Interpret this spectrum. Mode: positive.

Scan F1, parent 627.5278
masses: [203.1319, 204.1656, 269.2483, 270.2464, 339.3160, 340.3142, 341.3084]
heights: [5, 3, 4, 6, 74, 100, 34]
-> Best ion formula, uncertain: C41H69O4+. What was isolated is the M+2 isotope of that ion. tR 15.3 min.

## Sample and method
Source: Homo sapiens
Acquired on: LTQ Orbitrap Velos
Preparation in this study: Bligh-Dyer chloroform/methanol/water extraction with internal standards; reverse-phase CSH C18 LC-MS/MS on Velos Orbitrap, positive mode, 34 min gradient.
This injection: material: cells; time: 48 h; treatment: viral protein NSP6 plasmid; strain: HEK293T
Title: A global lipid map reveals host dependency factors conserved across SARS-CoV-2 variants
